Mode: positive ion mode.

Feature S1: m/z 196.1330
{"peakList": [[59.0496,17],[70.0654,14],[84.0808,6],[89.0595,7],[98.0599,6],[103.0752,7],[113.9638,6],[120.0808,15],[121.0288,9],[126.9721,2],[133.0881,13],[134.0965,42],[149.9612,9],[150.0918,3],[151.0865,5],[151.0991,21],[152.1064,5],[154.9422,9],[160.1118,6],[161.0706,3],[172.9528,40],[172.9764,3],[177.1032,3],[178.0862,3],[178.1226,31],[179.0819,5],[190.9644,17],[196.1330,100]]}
Best ion formula, uncertain: C11H18NO2+. This spectrum alone may not be enough to confirm it. Confidence 0.84. Observed at 50 s.

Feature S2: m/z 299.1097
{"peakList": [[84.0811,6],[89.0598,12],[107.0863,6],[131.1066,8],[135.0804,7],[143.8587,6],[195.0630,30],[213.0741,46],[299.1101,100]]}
Fragments with one fitting formula: 135.0804 C9H11O+, 131.1066 C7H15O2+, 89.0598 C4H9O2+, 84.0811 C5H10N+. Often a marker: 89.0598 (polyethylene glycol unit); isomers are possible. Observed at 183 s.

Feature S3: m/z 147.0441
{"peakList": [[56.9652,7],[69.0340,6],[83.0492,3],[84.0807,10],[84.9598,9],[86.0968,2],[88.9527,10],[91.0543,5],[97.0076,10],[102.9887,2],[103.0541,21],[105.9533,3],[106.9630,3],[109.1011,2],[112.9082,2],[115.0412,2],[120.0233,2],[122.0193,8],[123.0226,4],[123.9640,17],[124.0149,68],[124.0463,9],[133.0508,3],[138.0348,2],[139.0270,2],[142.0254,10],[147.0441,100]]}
Mass differences fit CO2 to 103.0541. Fragments with one fitting formula: 103.0541 C8H7+, 91.0543 C7H7+, 84.0807 C5H10N+, 69.0340 C4H5O+. Observed at 190 s.

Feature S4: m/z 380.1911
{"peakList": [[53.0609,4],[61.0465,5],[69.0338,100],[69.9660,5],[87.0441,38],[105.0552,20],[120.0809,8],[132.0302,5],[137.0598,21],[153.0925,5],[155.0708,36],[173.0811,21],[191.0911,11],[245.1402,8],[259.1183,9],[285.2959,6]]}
Peaks explained: 173.0811 C8H13O4+, 155.0708 C8H11O3+, 87.0441 C4H7O2+, 69.0338 C4H5O+. Likely CC(O)CC(=O)OC(C)CC(=O)OC(C)CC(=O)OC(C)CC(=O)O (C16H26O9, [M+NH4]+). Class: Carboxylic acids and derivatives. Confidence 0.76. Observed at 223 s.
Candidates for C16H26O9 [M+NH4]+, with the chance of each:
  CC(O)CC(=O)OC(C)CC(=O)OC(C)CC(=O)OC(C)CC(=O)O 0.76
  none of these 0.24

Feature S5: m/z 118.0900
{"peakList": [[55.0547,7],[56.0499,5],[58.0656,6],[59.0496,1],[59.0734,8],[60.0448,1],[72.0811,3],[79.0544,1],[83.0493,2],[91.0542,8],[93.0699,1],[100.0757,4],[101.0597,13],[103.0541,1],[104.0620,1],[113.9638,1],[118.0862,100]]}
No annotation. Observed at 224 s.

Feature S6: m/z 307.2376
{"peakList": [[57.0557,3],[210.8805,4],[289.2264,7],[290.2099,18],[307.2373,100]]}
Ion formula C18H31N2O2+; adduct and structure open. A better scan would help confirm this. Observed at 236 s.

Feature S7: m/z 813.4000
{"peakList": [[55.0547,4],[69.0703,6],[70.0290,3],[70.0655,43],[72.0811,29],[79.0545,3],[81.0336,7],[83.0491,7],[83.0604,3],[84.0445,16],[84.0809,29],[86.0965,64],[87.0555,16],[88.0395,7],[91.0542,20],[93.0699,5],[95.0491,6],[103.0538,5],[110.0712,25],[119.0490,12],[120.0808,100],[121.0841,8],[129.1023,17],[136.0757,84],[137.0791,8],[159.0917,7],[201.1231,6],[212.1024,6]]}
Fragments with one fitting formula: 136.0757 C8H10NO+, 120.0808 C8H10N+, 86.0965 C5H12N+, 72.0811 C4H10N+, 70.0655 C4H8N+. Often a marker: 136.0757 (tyrosine immonium), 120.0808 (phenylalanine immonium), 86.0965 (leucine or isoleucine immonium); isomers are possible. Observed at 253 s.

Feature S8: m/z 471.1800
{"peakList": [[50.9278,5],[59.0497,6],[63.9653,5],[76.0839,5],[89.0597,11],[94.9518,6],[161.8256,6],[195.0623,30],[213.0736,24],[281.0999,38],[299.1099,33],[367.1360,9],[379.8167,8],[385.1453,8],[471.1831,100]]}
Ranked ion formulas (unconfirmed): C24H32NaO6S+ (score 0.10, explains 70%). Fragments with one fitting formula: 89.0597 C4H9O2+, 59.0497 C3H7O+. Often a marker: 89.0597 (polyethylene glycol unit); isomers are possible. Observed at 254 s.

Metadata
Source: Homo sapiens
MS platform: Q Exactive
Preparation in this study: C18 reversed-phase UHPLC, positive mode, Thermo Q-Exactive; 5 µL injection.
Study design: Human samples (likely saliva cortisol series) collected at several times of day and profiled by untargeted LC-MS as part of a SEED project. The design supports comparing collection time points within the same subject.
Time: 16:00
Method: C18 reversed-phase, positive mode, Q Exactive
Data set: SEED - - part 1 Jan 2018
Repository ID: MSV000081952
